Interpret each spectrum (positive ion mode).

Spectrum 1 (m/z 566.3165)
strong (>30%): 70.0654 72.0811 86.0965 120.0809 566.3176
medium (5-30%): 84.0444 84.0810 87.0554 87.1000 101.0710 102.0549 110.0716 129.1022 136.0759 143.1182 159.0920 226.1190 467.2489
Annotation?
By mass alone: 159.0920 C10H11N2+, 143.1182 C7H15N2O+, 136.0759 C8H10NO+, 120.0809 C8H10N+, 110.0716 C5H8N3+, 102.0549 C4H8NO2+, 101.0710 C4H9N2O+, 87.0554 C3H7N2O+, 86.0965 C5H12N+, 84.0810 C5H10N+, 84.0444 C4H6NO+, 72.0811 C4H10N+, 70.0654 C4H8N+. Often a marker: 120.0809 (phenylalanine immonium), 110.0716 (histidine immonium), 86.0965 (leucine or isoleucine immonium); isomers are possible. Retention 185 s.

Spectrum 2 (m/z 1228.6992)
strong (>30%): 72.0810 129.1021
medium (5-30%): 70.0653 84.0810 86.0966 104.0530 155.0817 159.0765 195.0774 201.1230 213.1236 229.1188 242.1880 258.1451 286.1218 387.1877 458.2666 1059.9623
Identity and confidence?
By mass alone: 159.0765 C6H11N2O3+, 155.0817 C7H11N2O2+, 86.0966 C5H12N+, 84.0810 C5H10N+, 72.0810 C4H10N+, 70.0653 C4H8N+. Often a marker: 84.0810 (lysine or pipecolate immonium); isomers are possible. Retention 189 s.

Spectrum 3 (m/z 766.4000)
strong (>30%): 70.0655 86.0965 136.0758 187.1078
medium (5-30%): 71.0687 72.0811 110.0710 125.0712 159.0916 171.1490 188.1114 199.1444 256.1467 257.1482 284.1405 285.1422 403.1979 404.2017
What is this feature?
By mass alone: 171.1490 C9H19N2O+, 159.0916 C10H11N2+, 136.0758 C8H10NO+, 125.0712 C6H9N2O+, 110.0710 C5H8N3+, 86.0965 C5H12N+, 72.0811 C4H10N+, 70.0655 C4H8N+. Often a marker: 136.0758 (tyrosine immonium), 86.0965 (leucine or isoleucine immonium), 70.0655 (proline immonium); isomers are possible. Retention 196 s.

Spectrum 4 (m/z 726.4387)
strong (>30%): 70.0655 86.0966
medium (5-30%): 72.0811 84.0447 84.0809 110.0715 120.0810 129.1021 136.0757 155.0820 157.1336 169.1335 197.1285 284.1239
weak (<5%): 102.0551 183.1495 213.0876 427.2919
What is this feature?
By mass alone: 169.1335 C9H17N2O+, 157.1336 C8H17N2O+, 155.0820 C7H11N2O2+, 136.0757 C8H10NO+, 120.0810 C8H10N+, 110.0715 C5H8N3+, 86.0966 C5H12N+, 84.0809 C5H10N+, 84.0447 C4H6NO+, 72.0811 C4H10N+, 70.0655 C4H8N+. Often a marker: 120.0810 (phenylalanine immonium), 86.0966 (leucine or isoleucine immonium), 70.0655 (proline immonium); isomers are possible. Retention 209 s.

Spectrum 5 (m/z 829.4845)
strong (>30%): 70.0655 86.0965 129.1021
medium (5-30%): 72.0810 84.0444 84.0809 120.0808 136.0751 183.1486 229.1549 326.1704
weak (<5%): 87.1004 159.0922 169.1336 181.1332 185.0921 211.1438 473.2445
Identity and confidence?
By mass alone: 120.0808 C8H10N+, 86.0965 C5H12N+, 84.0809 C5H10N+, 84.0444 C4H6NO+, 72.0810 C4H10N+, 70.0655 C4H8N+. Often a marker: 86.0965 (leucine or isoleucine immonium), 84.0809 (lysine or pipecolate immonium), 70.0655 (proline immonium); isomers are possible. Retention 211 s.

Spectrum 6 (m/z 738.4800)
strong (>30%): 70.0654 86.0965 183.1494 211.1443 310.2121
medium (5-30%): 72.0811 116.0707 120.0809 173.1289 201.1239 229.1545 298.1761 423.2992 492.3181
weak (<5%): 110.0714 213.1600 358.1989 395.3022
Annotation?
By mass alone: 173.1289 C8H17N2O2+, 120.0809 C8H10N+, 116.0707 C5H10NO2+, 86.0965 C5H12N+, 72.0811 C4H10N+, 70.0654 C4H8N+. Often a marker: 120.0809 (phenylalanine immonium), 86.0965 (leucine or isoleucine immonium), 70.0654 (proline immonium); isomers are possible. Retention 223 s.

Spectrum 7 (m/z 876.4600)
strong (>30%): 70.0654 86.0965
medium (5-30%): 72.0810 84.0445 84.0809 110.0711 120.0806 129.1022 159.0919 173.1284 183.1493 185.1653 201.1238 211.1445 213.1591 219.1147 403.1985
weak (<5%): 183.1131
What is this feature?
By mass alone: 173.1284 C8H17N2O2+, 159.0919 C10H11N2+, 120.0806 C8H10N+, 110.0711 C5H8N3+, 86.0965 C5H12N+, 84.0809 C5H10N+, 84.0445 C4H6NO+, 72.0810 C4H10N+, 70.0654 C4H8N+. Often a marker: 159.0919 (tryptophan immonium), 120.0806 (phenylalanine immonium), 86.0965 (leucine or isoleucine immonium); isomers are possible. Retention 224 s.

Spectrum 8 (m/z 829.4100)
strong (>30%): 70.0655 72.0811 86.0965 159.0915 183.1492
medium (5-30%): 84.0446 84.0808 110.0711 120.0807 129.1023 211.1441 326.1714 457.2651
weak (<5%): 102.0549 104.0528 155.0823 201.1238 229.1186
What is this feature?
By mass alone: 159.0915 C10H11N2+, 120.0807 C8H10N+, 110.0711 C5H8N3+, 86.0965 C5H12N+, 84.0808 C5H10N+, 84.0446 C4H6NO+, 72.0811 C4H10N+, 70.0655 C4H8N+. Often a marker: 159.0915 (tryptophan immonium), 120.0807 (phenylalanine immonium), 86.0965 (leucine or isoleucine immonium); isomers are possible. Retention 228 s.

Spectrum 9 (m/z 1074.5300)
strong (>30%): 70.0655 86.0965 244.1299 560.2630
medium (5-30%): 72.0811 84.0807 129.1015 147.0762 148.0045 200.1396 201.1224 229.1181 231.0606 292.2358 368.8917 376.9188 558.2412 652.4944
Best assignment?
By mass alone: 147.0762 C5H11N2O3+, 86.0965 C5H12N+, 84.0807 C5H10N+, 72.0811 C4H10N+, 70.0655 C4H8N+. Often a marker: 86.0965 (leucine or isoleucine immonium), 70.0655 (proline immonium); isomers are possible. Retention 229 s.

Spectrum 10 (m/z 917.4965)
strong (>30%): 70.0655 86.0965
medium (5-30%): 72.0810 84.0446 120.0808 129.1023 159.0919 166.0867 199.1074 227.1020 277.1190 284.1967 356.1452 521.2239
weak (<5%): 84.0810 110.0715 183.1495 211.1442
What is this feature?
Likely formula C44H68N8O13 ([M+H]+, ion C44H69N8O13+). Retention 230 s.
Peaks: 70.0655: C4H8N+; 72.0810: C4H10N+; 84.0446: C4H6NO+; 84.0810: C5H10N+; 86.0965: C5H12N+; 110.0715: C5H8N3+; 120.0808: C8H10N+; 159.0919: C10H11N2+; 166.0867: C9H12NO2+; 183.1495: C10H19N2O+; 199.1074: C9H15N2O3+; 211.1442: C11H19N2O2+; 227.1020: C10H15N2O4+; 284.1967: C14H26N3O3+; 356.1452: C15H22N3O7+

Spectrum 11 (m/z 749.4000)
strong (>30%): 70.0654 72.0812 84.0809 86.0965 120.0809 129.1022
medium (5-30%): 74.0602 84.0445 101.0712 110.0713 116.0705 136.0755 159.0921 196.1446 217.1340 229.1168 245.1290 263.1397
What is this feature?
By mass alone: 159.0921 C10H11N2+, 136.0755 C8H10NO+, 120.0809 C8H10N+, 116.0705 C5H10NO2+, 110.0713 C5H8N3+, 101.0712 C4H9N2O+, 86.0965 C5H12N+, 84.0809 C5H10N+, 84.0445 C4H6NO+, 74.0602 C3H8NO+, 72.0812 C4H10N+, 70.0654 C4H8N+. Often a marker: 159.0921 (tryptophan immonium), 136.0755 (tyrosine immonium), 120.0809 (phenylalanine immonium); isomers are possible. Retention 235 s.

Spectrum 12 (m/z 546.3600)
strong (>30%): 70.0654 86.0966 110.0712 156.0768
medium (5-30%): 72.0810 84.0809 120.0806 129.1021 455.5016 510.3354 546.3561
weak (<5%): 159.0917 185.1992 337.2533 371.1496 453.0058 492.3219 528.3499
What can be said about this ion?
By mass alone: 156.0768 C6H10N3O2+, 120.0806 C8H10N+, 110.0712 C5H8N3+, 86.0966 C5H12N+, 84.0809 C5H10N+, 72.0810 C4H10N+, 70.0654 C4H8N+. Often a marker: 110.0712 (histidine immonium), 86.0966 (leucine or isoleucine immonium), 70.0654 (proline immonium); isomers are possible. Retention 237 s.

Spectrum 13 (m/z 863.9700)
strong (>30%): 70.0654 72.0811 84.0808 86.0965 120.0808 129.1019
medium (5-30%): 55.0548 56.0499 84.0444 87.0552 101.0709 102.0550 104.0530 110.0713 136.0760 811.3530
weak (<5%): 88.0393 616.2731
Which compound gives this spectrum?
By mass alone: 136.0760 C8H10NO+, 120.0808 C8H10N+, 110.0713 C5H8N3+, 102.0550 C4H8NO2+, 101.0709 C4H9N2O+, 87.0552 C3H7N2O+, 86.0965 C5H12N+, 84.0808 C5H10N+, 84.0444 C4H6NO+, 72.0811 C4H10N+, 70.0654 C4H8N+, 56.0499 C3H6N+, 55.0548 C4H7+. Often a marker: 136.0760 (tyrosine immonium), 120.0808 (phenylalanine immonium), 86.0965 (leucine or isoleucine immonium); isomers are possible. Retention 266 s.

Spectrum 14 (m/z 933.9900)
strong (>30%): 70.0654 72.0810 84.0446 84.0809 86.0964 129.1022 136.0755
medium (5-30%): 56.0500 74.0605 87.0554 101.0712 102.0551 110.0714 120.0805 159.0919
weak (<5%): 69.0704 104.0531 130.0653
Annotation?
By mass alone: 159.0919 C10H11N2+, 136.0755 C8H10NO+, 120.0805 C8H10N+, 110.0714 C5H8N3+, 102.0551 C4H8NO2+, 101.0712 C4H9N2O+, 87.0554 C3H7N2O+, 86.0964 C5H12N+, 84.0809 C5H10N+, 84.0446 C4H6NO+, 74.0605 C3H8NO+, 72.0810 C4H10N+, 70.0654 C4H8N+, 56.0500 C3H6N+. Often a marker: 136.0755 (tyrosine immonium), 120.0805 (phenylalanine immonium), 110.0714 (histidine immonium); isomers are possible. Retention 272 s.

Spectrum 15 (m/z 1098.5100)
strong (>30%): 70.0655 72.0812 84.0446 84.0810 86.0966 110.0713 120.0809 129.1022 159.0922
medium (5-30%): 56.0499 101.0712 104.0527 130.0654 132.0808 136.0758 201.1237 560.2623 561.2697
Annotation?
By mass alone: 159.0922 C10H11N2+, 136.0758 C8H10NO+, 132.0808 C9H10N+, 130.0654 C9H8N+, 120.0809 C8H10N+, 110.0713 C5H8N3+, 101.0712 C4H9N2O+, 86.0966 C5H12N+, 84.0810 C5H10N+, 84.0446 C4H6NO+, 72.0812 C4H10N+, 70.0655 C4H8N+, 56.0499 C3H6N+. Often a marker: 159.0922 (tryptophan immonium), 136.0758 (tyrosine immonium), 130.0654 (indole methylene); isomers are possible. Retention 278 s.

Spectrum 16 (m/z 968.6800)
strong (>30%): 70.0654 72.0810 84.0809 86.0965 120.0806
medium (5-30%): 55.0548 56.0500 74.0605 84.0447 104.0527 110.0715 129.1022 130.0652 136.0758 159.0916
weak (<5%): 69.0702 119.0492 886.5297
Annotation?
By mass alone: 159.0916 C10H11N2+, 136.0758 C8H10NO+, 130.0652 C9H8N+, 120.0806 C8H10N+, 110.0715 C5H8N3+, 86.0965 C5H12N+, 84.0809 C5H10N+, 84.0447 C4H6NO+, 74.0605 C3H8NO+, 72.0810 C4H10N+, 70.0654 C4H8N+, 56.0500 C3H6N+, 55.0548 C4H7+. Often a marker: 136.0758 (tyrosine immonium), 120.0806 (phenylalanine immonium), 110.0715 (histidine immonium); isomers are possible. Retention 308 s.

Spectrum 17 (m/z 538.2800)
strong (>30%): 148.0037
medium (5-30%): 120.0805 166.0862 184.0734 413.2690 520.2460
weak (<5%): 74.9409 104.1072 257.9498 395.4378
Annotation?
Tentatively Taurocholic acid, CC(CCC(=O)NCCS(=O)(=O)O)C1CCC2C3C(O)CC4CC(O)CCC4(C)C3CC(O)C12C or a related isomer (C26H45NO7S, [M+Na]+). Class: Steroids and steroid derivatives. Retention 313 s.
Candidates for C26H45NO7S [M+Na]+, with the chance of each: Taurocholic acid, CC(CCC(=O)NCCS(=O)(=O)O)C1CCC2C3C(O)CC4CC(O)CCC4(C)C3CC(O)C12C, p=18%; taurohyocholic acid, CC(CCC(=O)NCCS(=O)(=O)O)C1CCC2C3C(O)C(O)C4CC(O)CCC4(C)C3CCC12C, p=4%; other, p=78%
Peaks: 104.1072: C5H14NO+; 120.0805: C8H10N+; 166.0862: C9H12NO2+; 184.0734: C10H11NNaO+; 413.2690: C21H42NaO4S+

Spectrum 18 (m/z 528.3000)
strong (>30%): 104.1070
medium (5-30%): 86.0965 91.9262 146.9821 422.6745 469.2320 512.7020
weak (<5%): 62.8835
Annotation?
By mass alone: 104.1070 C5H14NO+, 86.0965 C5H12N+. Often a marker: 104.1070 (choline), 86.0965 (leucine or isoleucine immonium); isomers are possible. Retention 341 s.

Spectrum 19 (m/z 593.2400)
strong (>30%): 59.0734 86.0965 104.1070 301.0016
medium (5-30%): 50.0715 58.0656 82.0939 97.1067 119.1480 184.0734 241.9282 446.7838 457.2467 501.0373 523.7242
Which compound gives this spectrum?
By mass alone: 104.1070 C5H14NO+, 86.0965 C5H12N+, 58.0656 C3H8N+. Often a marker: 104.1070 (choline); isomers are possible. Retention 344 s.

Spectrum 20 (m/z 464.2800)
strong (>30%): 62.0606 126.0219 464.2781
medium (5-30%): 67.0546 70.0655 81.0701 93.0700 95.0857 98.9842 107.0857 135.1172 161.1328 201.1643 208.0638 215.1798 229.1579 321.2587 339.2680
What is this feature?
By mass alone: 161.1328 C12H17+, 135.1172 C10H15+, 107.0857 C8H11+, 95.0857 C7H11+, 93.0700 C7H9+, 81.0701 C6H9+, 70.0655 C4H8N+, 67.0546 C5H7+, 62.0606 C2H8NO+. Often a marker: 70.0655 (proline immonium); isomers are possible. Retention 361 s.

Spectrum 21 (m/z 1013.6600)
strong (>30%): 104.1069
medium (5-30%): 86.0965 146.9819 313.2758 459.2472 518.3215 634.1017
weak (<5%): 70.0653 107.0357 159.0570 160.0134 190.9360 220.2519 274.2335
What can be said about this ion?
By mass alone: 104.1069 C5H14NO+, 86.0965 C5H12N+. Often a marker: 104.1069 (choline), 86.0965 (leucine or isoleucine immonium); isomers are possible. Retention 412 s.

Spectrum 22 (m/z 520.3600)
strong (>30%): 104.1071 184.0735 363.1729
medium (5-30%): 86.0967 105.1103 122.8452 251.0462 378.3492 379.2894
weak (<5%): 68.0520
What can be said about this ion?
By mass alone: 104.1071 C5H14NO+, 86.0967 C5H12N+. Often a marker: 104.1071 (choline); isomers are possible. Retention 476 s.

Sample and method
Sample origin: Mus musculus
Acquired on: Q Exactive
Sample: material: duodenum; method: reverse phase C18, positive ESI, Q Exactive; extract: methanol-water (1:1)
Study: ABX 3D Mouse Plates 1-16
Repository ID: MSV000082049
